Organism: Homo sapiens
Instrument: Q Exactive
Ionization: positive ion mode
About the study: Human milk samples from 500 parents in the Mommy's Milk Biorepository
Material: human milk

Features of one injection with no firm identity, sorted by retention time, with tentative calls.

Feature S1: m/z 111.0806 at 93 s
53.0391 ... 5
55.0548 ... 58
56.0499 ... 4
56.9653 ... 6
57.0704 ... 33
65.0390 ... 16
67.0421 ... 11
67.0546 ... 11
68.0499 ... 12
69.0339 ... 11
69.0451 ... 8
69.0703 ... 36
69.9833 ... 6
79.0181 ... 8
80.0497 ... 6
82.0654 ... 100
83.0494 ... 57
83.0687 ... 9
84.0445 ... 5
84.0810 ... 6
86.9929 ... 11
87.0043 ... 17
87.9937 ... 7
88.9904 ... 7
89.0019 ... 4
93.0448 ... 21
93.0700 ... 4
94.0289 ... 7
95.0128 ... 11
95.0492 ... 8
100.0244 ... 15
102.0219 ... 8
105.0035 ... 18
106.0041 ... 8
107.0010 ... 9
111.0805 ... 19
C7H11O+; most likely C7H10O as [M+H]+. No structure assigned.
Fragment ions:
53.0391 = C4H5+ (C3H6O lost)
55.0548 = C4H7+ (C3H4O lost)
57.0704 = C4H9+ (C3H2O lost)
65.0390 = C5H5+ (C2H6O lost)
67.0546 = C5H7+ (C2H4O lost)
69.0339 = C4H5O+ (C3H6 lost)
69.0703 = C5H9+ (C2H2O lost)
83.0494 = C5H7O+ (C2H4 lost)
93.0700 = C7H9+ (H2O lost)
95.0492 = C6H7O+ (CH4 lost)
111.0805 = precursor

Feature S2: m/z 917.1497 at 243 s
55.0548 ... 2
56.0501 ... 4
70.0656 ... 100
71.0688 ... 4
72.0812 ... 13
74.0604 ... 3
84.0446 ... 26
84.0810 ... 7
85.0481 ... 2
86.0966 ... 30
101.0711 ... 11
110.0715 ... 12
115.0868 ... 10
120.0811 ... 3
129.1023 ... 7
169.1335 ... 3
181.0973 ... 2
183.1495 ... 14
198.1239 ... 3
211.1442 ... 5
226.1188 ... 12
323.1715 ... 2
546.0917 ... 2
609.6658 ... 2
Fragments with one fitting formula: 129.1023 C6H13N2O+, 115.0868 C5H11N2O+, 110.0715 C5H8N3+, 101.0711 C4H9N2O+, 86.0966 C5H12N+, 84.0810 C5H10N+, 84.0446 C4H6NO+, 72.0812 C4H10N+, 70.0656 C4H8N+. Often a marker: 86.0966 (leucine or isoleucine immonium), 84.0446 (glutamate or glutamine fragment), 70.0656 (proline immonium); isomers are possible. Formula: undetermined. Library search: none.

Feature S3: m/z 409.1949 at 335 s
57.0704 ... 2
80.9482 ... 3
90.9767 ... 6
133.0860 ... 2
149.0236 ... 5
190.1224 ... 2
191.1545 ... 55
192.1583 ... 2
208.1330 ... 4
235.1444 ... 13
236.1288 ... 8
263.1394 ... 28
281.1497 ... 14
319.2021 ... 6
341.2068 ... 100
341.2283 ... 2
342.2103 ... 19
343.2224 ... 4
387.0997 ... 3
Ranked ion formulas (unconfirmed): C18H30N2NaO7+ 0.19. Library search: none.

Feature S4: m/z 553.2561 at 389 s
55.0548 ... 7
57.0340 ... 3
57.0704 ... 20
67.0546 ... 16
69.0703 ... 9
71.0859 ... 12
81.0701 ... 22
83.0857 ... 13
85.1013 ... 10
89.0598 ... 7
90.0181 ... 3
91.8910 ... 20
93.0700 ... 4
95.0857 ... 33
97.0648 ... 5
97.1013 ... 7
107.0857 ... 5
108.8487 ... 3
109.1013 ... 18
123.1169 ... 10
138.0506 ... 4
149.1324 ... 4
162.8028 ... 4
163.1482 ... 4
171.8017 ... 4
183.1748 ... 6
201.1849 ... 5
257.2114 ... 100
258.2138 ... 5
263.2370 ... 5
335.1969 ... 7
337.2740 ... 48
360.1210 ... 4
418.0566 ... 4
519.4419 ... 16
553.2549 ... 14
Fragments with one fitting formula: 123.1169 C9H15+, 109.1013 C8H13+, 107.0857 C8H11+, 97.1013 C7H13+, 95.0857 C7H11+, 89.0598 C4H9O2+, 85.1013 C6H13+, 83.0857 C6H11+, 81.0701 C6H9+, 71.0859 C5H11+, 69.0703 C5H9+, 67.0546 C5H7+, 57.0704 C4H9+, 55.0548 C4H7+. Ranked ion formulas (unconfirmed): C28H42O9P+ 0.09. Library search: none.

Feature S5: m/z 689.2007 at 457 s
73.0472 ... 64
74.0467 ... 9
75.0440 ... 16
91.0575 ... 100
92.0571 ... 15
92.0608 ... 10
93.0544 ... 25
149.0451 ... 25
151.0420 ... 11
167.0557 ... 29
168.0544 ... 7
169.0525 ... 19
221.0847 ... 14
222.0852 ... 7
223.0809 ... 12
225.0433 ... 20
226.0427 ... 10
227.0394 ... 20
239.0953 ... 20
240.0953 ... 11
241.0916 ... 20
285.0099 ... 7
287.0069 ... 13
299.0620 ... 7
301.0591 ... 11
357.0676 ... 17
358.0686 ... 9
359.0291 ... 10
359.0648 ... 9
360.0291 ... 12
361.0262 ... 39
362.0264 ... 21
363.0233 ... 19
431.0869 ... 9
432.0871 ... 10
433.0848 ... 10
Fragments with one fitting formula: 149.0451 C5H9O5+, 93.0544 C3H9O3+, 75.0440 C3H7O2+. Formula: undetermined. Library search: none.
